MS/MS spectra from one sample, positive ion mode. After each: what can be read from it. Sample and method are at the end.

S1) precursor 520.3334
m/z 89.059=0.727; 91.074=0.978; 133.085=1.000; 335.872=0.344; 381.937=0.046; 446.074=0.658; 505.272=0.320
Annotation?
Likely undecaethylene glycol, OCCOCCOCCOCCOCCOCCOCCOCCOCCOCCOCCO (C22H46O12, [M+NH4]+). (p = 0.85). Eluted at 4.2 min.
Chance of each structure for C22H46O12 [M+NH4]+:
undecaethylene glycol, OCCOCCOCCOCCOCCOCCOCCOCCOCCOCCOCCO, p=0.85
none of these, p=0.15

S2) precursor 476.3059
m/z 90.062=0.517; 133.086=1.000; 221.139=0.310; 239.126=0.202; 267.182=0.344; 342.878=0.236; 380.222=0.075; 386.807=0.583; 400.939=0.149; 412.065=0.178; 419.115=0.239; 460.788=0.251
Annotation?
Ion formula probably C20H46NO11+. A better scan would help confirm this. Some main peaks are unassigned, so the spectrum may be mixed. Eluted at 4.2 min.

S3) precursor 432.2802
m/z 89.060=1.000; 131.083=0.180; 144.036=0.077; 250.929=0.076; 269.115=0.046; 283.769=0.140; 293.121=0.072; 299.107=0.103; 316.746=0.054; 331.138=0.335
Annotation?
Likely Nonaethylene glycol, OCCOCCOCCOCCOCCOCCOCCOCCOCCO (C18H38O10, [M+NH4]+). A better scan would help confirm this. (p = 0.72). Eluted at 4.2 min.
Chance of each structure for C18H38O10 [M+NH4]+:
Nonaethylene glycol, OCCOCCOCCOCCOCCOCCOCCOCCOCCO, p=0.72
none of these, p=0.28

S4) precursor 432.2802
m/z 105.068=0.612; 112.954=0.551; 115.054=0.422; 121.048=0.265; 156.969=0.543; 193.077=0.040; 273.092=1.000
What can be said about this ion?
Ion formula probably C18H42NO10+. A better scan would help confirm this. Some main peaks are unassigned, so the spectrum may be mixed. Eluted at 4.2 min.

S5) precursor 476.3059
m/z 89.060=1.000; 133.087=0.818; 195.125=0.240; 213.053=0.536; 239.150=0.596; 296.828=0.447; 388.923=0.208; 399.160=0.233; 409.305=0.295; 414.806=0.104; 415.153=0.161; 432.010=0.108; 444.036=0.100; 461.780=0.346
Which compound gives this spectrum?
Ion formula probably C20H46NO11+. A better scan would help confirm this. (p = 0.77). Eluted at 4.2 min.

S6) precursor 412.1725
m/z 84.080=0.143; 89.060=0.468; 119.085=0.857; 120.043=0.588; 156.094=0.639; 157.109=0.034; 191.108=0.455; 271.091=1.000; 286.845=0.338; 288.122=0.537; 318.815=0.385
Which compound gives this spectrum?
Small ions: 119.085 C9H11+, 89.060 C4H9O2+, 84.080 C5H10N+. Possible markers: 89.060 (polyethylene glycol unit). No formula scored well. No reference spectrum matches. Eluted at 4.2 min.

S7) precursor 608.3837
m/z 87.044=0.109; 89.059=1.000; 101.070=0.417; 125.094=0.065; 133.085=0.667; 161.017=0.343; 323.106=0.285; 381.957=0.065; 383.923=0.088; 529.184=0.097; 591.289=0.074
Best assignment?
Likely HO-PEG13-OH, OCCOCCOCCOCCOCCOCCOCCOCCOCCOCCOCCOCCOCCO (C26H54O14, [M+NH4]+). A better scan would help confirm this. (p = 0.73). Eluted at 4.2 min.
Chance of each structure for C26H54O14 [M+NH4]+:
HO-PEG13-OH, OCCOCCOCCOCCOCCOCCOCCOCCOCCOCCOCCOCCOCCO, p=0.73
none of these, p=0.27

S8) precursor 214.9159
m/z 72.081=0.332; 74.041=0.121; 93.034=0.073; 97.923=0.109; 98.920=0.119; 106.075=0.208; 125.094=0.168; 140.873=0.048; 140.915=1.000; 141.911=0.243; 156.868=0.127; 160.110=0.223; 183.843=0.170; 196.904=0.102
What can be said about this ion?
Likely inorganic or metal-containing ion. A better scan would help confirm this. (p = 0.78). Eluted at 4.2 min.

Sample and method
Organism or sample type: Tolypocladium inflatum
Instrument: 6545 Q-TOF LC/MS
Preparation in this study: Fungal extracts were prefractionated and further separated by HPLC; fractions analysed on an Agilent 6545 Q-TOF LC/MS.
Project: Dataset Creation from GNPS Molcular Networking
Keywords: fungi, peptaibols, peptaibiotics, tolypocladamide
